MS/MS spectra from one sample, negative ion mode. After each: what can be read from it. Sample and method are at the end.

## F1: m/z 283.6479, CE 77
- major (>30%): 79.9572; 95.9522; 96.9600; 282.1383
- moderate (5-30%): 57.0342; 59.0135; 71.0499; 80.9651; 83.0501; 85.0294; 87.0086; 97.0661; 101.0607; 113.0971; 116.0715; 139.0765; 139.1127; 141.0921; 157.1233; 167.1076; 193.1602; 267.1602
Low-mass fragments fit 83.0501 C5H7O-, 71.0499 C4H7O-, 59.0135 C2H3O2-. The spectrum may be mixed. tR 5.2 min.

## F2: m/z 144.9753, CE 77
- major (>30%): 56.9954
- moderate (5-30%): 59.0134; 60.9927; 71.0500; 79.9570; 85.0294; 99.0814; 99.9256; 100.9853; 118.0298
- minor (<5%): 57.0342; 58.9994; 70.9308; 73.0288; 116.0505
Unknown. tR 5.4 min.

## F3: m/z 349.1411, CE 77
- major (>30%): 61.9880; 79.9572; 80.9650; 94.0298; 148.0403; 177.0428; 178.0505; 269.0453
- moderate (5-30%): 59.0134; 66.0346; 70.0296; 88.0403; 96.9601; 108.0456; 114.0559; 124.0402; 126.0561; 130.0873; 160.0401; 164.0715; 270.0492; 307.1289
Low-mass fragments fit 130.0873 C6H12NO2-, 124.0402 C6H6NO2-, 94.0298 C5H4NO-. Tentative formulas, best first: C17H21N2O6- (score 0.10, explains 73%). The spectrum may be mixed. tR 5.4 min.

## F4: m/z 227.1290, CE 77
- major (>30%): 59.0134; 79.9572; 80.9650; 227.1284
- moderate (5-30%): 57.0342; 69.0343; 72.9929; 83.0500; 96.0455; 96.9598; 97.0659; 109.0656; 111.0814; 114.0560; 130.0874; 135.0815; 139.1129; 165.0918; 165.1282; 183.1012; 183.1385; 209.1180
Losses from the precursor: H2O to 209.1180, CO2 to 183.1385. Ion C12H19O4-, likely [M-H]- of C12H20O4; structure open. tR 5.3 min.

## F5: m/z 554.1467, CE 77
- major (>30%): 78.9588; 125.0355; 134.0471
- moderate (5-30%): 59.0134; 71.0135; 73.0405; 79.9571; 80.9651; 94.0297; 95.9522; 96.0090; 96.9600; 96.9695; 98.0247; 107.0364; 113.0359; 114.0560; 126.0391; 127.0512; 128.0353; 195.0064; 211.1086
Low-mass fragments fit 134.0471 C5H4N5-, 125.0355 C5H5N2O2-, 114.0560 C5H8NO2-. tR 5.3 min.

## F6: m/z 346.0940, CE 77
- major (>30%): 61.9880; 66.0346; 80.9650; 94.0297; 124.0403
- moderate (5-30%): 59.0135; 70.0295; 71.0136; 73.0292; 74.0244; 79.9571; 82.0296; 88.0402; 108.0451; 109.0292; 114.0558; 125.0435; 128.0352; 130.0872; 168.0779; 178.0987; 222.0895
Low-mass fragments fit 124.0403 C6H6NO2-, 94.0297 C5H4NO-, 66.0346 C4H4N-. The spectrum may be mixed. tR 5.4 min.

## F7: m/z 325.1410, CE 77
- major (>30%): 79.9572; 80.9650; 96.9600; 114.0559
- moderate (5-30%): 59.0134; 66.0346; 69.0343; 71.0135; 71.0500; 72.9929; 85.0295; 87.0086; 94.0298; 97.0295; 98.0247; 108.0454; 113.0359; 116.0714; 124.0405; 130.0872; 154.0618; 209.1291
Low-mass fragments fit 130.0872 C6H12NO2-, 114.0559 C5H8NO2-, 59.0134 C2H3O2-. The spectrum may be mixed. tR 5.2 min.

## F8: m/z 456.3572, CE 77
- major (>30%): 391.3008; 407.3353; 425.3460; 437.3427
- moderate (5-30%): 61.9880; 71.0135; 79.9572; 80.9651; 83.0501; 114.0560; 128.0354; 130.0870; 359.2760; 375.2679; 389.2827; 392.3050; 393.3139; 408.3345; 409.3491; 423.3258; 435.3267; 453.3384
Low-mass fragments fit 130.0870 C6H12NO2-, 128.0354 C5H6NO3-, 114.0560 C5H8NO2-. tR 5.3 min.

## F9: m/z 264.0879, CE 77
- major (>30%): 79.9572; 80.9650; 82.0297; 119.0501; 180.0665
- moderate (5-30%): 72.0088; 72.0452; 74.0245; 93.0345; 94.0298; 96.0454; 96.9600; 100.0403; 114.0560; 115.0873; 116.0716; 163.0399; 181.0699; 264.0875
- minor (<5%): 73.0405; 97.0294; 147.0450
Ion C13H14NO5-, likely [M-H]- of C13H15NO5; structure open. tR 5.4 min.
Structure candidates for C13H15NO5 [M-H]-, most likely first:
  12% O=CCCC(=O)NC(Cc1ccc(O)cc1)C(=O)O (in silico)
  88% something else

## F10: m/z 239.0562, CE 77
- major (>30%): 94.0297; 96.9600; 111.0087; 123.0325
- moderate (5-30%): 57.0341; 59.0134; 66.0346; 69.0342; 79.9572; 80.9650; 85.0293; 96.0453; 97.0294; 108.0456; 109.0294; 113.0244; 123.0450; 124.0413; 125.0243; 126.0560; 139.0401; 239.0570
Low-mass fragments fit 111.0087 C5H3O3-, 94.0297 C5H4NO-, 66.0346 C4H4N-. tR 5.4 min.

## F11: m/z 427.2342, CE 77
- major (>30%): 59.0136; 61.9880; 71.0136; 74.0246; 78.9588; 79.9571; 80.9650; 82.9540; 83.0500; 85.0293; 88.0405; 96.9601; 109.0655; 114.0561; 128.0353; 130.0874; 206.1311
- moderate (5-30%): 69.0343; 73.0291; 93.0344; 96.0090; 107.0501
Tentative composition C22H35O8-. Much of the strong signal is not assigned to this ion. tR 5.3 min.

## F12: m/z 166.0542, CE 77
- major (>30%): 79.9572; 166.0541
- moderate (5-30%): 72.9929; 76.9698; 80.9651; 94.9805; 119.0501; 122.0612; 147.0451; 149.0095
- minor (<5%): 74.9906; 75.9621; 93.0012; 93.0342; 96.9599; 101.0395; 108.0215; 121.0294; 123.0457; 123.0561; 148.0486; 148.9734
Tentative composition C5H12NO3S-. tR 5.4 min.

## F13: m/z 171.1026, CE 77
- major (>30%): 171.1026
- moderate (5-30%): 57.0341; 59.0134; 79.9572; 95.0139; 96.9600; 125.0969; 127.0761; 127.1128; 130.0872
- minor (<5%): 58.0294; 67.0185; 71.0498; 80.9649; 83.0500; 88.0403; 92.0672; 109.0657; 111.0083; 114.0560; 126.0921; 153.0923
Losses from the precursor: H2O to 153.0923, CO2 to 127.1128, CH2O2 to 125.0969. Tentative composition C9H15O3-. tR 5.3 min.

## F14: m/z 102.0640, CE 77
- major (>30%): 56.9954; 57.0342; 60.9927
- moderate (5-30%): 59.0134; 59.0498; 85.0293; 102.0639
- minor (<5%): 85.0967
Not annotated. tR 5.4 min.

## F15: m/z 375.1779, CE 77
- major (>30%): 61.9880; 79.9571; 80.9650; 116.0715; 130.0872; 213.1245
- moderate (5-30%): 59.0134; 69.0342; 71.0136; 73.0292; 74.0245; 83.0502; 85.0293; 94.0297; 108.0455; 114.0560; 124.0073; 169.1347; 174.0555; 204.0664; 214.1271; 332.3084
Low-mass fragments fit 130.0872 C6H12NO2-, 116.0715 C5H10NO2-, 59.0134 C2H3O2-. Tentative formulas, best first: C17H31N2O3S2- (score 0.80, explains 97%). The spectrum may be mixed. tR 5.2 min.

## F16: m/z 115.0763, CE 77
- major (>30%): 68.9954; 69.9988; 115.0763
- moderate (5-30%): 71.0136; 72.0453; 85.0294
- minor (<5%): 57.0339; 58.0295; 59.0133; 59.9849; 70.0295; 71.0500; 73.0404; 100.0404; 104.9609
Ion C6H11O2-, likely [M-H]- of C6H12O2; structure open. Much of the strong signal is not assigned to this ion. The spectrum may be mixed. tR 5.4 min.

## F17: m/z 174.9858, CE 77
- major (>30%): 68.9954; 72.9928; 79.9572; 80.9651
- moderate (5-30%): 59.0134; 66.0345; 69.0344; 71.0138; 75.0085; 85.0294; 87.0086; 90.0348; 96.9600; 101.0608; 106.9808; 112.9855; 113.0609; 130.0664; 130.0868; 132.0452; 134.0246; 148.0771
Low-mass fragments fit 75.0085 C2H3O3-, 72.9928 C2HO3-. tR 5.1 min.

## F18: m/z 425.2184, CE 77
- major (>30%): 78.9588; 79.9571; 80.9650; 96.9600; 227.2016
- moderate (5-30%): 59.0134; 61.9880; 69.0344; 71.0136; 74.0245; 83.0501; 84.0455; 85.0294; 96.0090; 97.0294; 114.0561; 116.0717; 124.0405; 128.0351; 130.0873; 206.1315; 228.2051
Tentative composition C22H33O8-. Much of the strong signal is not assigned to this ion. The spectrum may be mixed. tR 5.3 min.

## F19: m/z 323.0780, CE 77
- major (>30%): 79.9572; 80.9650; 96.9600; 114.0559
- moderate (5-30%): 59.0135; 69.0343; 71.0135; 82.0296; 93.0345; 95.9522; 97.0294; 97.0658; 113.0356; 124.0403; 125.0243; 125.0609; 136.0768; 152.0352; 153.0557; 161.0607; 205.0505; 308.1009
Low-mass fragments fit 153.0557 C8H9O3-, 114.0559 C5H8NO2-, 97.0658 C6H9O-. The spectrum may be mixed. tR 5.1 min.

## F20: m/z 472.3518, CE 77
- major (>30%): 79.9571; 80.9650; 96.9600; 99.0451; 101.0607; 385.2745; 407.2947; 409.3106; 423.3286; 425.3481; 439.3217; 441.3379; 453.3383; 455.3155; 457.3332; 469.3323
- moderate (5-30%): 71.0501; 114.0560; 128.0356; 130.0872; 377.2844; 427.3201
Low-mass fragments fit 128.0356 C5H6NO3-, 101.0607 C5H9O2-, 99.0451 C5H7O2-. tR 5.3 min.

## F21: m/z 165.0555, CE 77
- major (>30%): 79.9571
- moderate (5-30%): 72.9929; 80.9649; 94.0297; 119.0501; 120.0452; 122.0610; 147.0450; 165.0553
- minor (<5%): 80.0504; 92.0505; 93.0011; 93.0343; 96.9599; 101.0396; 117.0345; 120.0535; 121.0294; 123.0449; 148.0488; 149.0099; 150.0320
Losses from the precursor: H2O to 147.0450, CH2O2 to 119.0501. Composition C9H9O3-; not identified further. Much of the strong signal is not assigned to this ion. tR 5.1 min.

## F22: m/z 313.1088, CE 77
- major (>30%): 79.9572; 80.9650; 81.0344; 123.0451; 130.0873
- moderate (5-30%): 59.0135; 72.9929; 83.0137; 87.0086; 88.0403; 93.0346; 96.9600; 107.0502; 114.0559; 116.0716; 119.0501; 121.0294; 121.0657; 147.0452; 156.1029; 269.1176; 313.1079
Low-mass fragments fit 130.0873 C6H12NO2-, 123.0451 C7H7O2-, 81.0344 C5H5O-. The spectrum may be mixed. tR 5.2 min.

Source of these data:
Organism listed for the study: Mus musculus
Mass spectrometer: Thermo Q Exactive Orbitrap
Preparation in this study: Stool homogenized in 50% acetonitrile, extracted with cold methanol containing labelled internal standards; 10 uL injected on HILIC (ZIC-pHILIC) LC-MS, Q Exactive Orbitrap, full scan with polarity switching, 85-1275 m/z; IDEOM processing.
Sample metadata: chromatography: HILIC; Merck SeQuant ZIC-pHILIC (150 x 2.1mm,5um); material: Feces
Study: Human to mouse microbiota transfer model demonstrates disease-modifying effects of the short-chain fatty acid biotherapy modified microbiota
